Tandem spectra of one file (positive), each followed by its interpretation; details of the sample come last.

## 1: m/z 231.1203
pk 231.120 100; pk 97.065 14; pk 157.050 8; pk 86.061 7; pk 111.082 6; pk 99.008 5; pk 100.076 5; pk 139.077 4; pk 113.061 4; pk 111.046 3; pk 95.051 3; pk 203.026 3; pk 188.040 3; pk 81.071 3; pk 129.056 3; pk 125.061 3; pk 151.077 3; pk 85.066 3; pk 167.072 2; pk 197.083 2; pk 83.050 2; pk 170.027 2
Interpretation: Ion formula C9H20NaO5+; adduct and structure open. Another ion of the same compound would help confirm this. RT = 1.1 min

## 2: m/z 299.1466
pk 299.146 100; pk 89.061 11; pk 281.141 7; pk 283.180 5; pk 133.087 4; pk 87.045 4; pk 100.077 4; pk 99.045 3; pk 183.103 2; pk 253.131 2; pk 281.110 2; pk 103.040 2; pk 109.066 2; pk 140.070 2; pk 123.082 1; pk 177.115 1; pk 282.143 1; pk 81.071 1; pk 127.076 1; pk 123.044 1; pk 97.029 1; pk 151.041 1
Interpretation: Ion formula C13H24NaO6+; adduct and structure open. This scan alone may not settle the call. RT = 1.2 min

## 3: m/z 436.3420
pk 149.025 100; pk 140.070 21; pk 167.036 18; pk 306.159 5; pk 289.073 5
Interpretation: Ion formula C26H46NO4+; adduct and structure open. This scan alone may not settle the call. RT = 1.3 min

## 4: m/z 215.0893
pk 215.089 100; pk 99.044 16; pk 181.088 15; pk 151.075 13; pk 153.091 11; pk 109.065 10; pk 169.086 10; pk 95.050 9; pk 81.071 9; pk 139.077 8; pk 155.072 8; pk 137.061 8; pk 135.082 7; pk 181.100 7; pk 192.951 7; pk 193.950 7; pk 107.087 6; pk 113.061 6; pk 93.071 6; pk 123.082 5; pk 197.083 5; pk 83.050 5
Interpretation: Tentative composition C8H16NaO5+. The call may need more than this one scan. RT = 1.2 min

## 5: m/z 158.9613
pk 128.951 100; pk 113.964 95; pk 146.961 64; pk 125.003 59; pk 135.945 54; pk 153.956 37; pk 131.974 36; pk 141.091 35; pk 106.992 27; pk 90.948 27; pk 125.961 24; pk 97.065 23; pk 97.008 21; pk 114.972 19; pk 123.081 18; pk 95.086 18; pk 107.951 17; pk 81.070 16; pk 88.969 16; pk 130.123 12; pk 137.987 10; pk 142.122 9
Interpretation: Reads as inorganic or metal-containing ion. RT = 1.3 min

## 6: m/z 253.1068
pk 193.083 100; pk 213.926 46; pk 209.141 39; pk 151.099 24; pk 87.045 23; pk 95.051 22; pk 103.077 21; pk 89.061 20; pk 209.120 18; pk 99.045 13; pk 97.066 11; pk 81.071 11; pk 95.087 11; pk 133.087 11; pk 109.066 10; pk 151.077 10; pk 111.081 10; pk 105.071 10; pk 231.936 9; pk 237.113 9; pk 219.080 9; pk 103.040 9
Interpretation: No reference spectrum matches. No formula scored well. Fragments with one fitting formula: 111.081 C7H11O+, 99.045 C5H7O2+. RT = 1.3 min

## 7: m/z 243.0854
pk 155.070 100 <C8H11O3+ (C3H4O3 lost)>; pk 181.049 72 <C9H9O4+ (C2H6O2 lost)>; pk 140.047 57 <C7H8O3+•>; pk 243.088 54 <C11H15O6+ (precursor)>; pk 193.052 30; pk 207.068 28; pk 165.057 25; pk 123.046 24; pk 102.092 23; pk 95.051 22; pk 225.075 20 <C11H13O5+ (H2O lost)>; pk 109.065 19 <C7H9O+>; pk 193.138 16; pk 195.065 14 <C10H11O4+ (CH4O2 lost)>; pk 149.098 13; pk 202.110 13; pk 197.084 12; pk 137.060 12 <C8H9O2+>; pk 156.074 12; pk 179.071 12 <C10H11O3+ (CH2O2 + H2O lost)>; pk 123.118 11; pk 151.077 11
Interpretation: C11H15O6+; most likely C11H14O6 as [M+H]+. No structure assigned. This scan alone may not settle the call. RT = 1.4 min.
Structure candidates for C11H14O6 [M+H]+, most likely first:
  2,3-dihydroxy-1-(4-hydroxy-3,5-dimethoxyphenyl)propan-1-one, COc1cc(C(=O)C(O)CO)cc(OC)c1O (39%)
  not listed (61%)

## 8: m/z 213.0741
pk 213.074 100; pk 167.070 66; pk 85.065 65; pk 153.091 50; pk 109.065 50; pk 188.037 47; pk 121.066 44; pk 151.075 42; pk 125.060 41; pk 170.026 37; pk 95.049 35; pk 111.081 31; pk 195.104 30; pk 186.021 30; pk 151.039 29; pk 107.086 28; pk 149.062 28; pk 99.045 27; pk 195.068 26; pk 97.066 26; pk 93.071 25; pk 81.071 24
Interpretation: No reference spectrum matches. No formula scored well. Neutral losses: CH2O2 to 167.070. Fragments with one fitting formula: 111.081 C7H11O+, 109.065 C7H9O+, 85.065 C5H9O+. RT = 1.1 min

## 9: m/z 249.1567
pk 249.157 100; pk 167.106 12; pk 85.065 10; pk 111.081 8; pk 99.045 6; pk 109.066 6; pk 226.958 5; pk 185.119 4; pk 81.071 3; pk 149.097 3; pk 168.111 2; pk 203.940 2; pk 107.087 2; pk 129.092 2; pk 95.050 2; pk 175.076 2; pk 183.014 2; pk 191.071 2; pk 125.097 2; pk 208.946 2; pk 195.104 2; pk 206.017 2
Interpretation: Ion formula C12H22N2NaO2+; adduct and structure open. Another ion of the same compound would help confirm this. RT = 1.4 min

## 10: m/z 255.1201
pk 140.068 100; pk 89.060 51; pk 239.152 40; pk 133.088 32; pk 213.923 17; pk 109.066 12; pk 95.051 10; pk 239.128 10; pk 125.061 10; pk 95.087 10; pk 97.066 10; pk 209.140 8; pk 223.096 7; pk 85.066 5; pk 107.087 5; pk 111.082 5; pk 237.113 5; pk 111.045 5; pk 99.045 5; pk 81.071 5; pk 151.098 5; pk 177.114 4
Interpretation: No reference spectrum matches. No formula scored well. Fragments with one fitting formula: 89.060 C4H9O2+. Often a marker: 89.060 (polyethylene glycol unit); isomers are possible. RT = 1.3 min

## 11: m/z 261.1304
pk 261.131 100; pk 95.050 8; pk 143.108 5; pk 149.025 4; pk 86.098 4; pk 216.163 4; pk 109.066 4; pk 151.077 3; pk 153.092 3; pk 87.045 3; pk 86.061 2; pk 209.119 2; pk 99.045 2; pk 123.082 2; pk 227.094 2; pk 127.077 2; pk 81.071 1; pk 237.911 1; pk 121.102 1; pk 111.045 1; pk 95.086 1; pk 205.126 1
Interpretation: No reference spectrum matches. No formula scored well. Fragments with one fitting formula: 121.102 C9H13+, 95.086 C7H11+, 95.050 C6H7O+. RT = 1.4 min

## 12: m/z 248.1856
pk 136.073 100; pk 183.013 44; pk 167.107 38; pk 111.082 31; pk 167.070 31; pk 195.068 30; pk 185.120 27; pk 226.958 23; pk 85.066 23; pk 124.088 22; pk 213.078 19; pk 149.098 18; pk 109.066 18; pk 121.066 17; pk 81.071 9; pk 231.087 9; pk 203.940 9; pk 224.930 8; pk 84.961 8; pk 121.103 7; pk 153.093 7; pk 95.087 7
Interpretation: Tentative composition C12H26NO4+. Much of the strong signal is not assigned to this ion. RT = 1.2 min

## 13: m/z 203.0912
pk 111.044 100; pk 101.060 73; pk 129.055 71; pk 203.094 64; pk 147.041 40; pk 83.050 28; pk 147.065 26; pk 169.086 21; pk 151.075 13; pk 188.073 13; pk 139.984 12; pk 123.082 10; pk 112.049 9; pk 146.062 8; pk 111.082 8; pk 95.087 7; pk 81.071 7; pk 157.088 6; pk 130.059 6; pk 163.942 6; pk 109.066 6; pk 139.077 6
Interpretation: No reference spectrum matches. Candidate ion formulas, none certain: C9H15O5+ (score 0.93, explains 53%). Top candidate: [M+H]+ of C9H14O5. Under C9H15O5+: peaks explained: 147.065 C6H11O4+, 129.055 C6H9O3+, 111.044 C6H7O2+, 101.060 C5H9O2+, 83.050 C5H7O+. RT = 1.3 min

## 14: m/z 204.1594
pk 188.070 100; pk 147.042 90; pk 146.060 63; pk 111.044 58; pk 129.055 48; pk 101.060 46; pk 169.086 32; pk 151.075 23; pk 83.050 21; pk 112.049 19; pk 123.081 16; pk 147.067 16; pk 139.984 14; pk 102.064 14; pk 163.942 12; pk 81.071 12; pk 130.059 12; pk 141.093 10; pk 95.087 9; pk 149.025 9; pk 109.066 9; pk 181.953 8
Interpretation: Tentative composition C10H22NO3+. Much of the strong signal is not assigned to this ion. RT = 1.2 min

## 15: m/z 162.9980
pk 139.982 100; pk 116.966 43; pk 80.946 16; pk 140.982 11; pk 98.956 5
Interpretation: Reads as inorganic or metal-containing ion. RT = 1.1 min

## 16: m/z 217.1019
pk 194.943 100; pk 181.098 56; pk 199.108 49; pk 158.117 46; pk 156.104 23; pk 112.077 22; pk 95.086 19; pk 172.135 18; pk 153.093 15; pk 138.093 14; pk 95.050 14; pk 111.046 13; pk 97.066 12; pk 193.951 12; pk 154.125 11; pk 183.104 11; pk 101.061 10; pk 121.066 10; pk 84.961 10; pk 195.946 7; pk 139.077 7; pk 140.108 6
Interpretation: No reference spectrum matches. No formula scored well. Fragments with one fitting formula: 140.108 C8H14NO+, 101.061 C5H9O2+, 95.086 C7H11+. RT = 1.1 min

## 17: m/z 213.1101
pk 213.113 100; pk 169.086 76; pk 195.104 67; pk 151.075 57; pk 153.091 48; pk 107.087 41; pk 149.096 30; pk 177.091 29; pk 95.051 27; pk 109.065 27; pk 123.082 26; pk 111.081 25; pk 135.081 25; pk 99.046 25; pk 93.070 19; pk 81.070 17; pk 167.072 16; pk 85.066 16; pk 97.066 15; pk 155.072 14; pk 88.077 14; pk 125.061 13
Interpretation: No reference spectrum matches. No formula scored well. RT = 1.3 min

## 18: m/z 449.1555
pk 147.076 100 <C5H11N2O3+>; pk 130.050 71 <C5H8NO3+>; pk 303.086 54 <C16H15O6+>; pk 151.039 31 <C8H7O3+>; pk 84.045 14 <C4H6NO+>; pk 304.093 8; pk 139.041 8; pk 123.045 8; pk 249.161 7 <C14H21N2O2+>; pk 193.052 7; pk 148.081 6; pk 131.054 5
Interpretation: C21H25N2O9+; most likely C21H24N2O9 as [M+H]+. No structure assigned. RT = 1.3 min.
Structure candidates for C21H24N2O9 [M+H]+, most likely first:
  NC(=O)CCC(NCc1c(O)cc(O)c2c1OC(c1ccc(O)c(O)c1)C(O)C2)C(=O)O (in silico) (15%)
  not listed (85%)

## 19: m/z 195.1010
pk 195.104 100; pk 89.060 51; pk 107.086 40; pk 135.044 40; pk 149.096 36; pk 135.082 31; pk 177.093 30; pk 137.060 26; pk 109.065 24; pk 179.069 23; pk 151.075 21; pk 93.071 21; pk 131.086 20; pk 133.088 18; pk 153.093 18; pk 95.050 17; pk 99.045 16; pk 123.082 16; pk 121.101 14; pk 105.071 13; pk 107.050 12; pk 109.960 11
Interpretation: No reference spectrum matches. Candidate ion formulas, none certain: C11H15O3+ (score 0.84, explains 54%). Under C11H15O3+: fragments: 151.075 C9H11O2+, 149.096 C10H13O+, 137.060 C8H9O2+, 135.044 C8H7O2+, 131.086 C10H11+, 121.101 C9H13+, 109.065 C7H9O+, 107.086 C8H11+, 95.050 C6H7O+. Neutral losses: CH2O2 to 149.096, CH2O2 + H2O to 131.086, C2H2O3 to 121.101. RT = 1.4 min

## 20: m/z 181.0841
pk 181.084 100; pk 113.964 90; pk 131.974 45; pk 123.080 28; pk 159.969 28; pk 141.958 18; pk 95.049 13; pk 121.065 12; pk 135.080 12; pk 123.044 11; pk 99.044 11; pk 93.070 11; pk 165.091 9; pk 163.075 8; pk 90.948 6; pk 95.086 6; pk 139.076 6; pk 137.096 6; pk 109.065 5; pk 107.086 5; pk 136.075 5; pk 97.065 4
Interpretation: Ion formula C8H14NaO3+; adduct and structure open. Another ion of the same compound would help confirm this. RT = 1.2 min

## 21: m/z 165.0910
pk 123.081 100 <C8H11O+ (C2H2O lost)>; pk 84.960 19; pk 124.086 11; pk 141.981 11; pk 109.065 8 <C7H9O+ (C3H4O lost)>; pk 95.086 8 <C7H11+ (C3H2O2 lost)>; pk 165.091 7 <C10H13O2+ (precursor)>; pk 142.967 6; pk 107.086 6 <C8H11+ (C2H2O2 lost)>; pk 147.080 5 <C10H11O+ (H2O lost)>; pk 81.070 5 <C6H9+ (C4H4O2 lost)>; pk 85.065 4 <C5H9O+ (C5H4O lost)>; pk 119.086 4 <C9H11+ (CH2O2 lost)>; pk 137.096 4 <C9H13O+ (CO lost)>; pk 93.070 4 <C7H9+ (C3H4O2 lost)>
Interpretation: C10H13O2+; most likely C10H12O2 as [M+H]+. No structure assigned. RT = 1.4 min

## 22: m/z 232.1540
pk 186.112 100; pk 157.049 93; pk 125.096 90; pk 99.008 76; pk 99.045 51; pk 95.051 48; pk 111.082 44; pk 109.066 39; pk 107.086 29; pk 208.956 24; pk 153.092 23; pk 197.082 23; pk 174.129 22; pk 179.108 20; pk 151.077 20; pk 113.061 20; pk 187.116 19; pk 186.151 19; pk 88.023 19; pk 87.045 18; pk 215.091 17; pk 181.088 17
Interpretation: Ion formula C11H22NO4+; adduct and structure open. RT = 1.4 min

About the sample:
Listed for the study as a whole: Homo sapiens, environmental samples
Acquired on: Orbitrap (Q-Exactive)
Study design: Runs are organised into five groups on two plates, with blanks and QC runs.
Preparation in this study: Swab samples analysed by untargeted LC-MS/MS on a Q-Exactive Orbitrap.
Material: swab
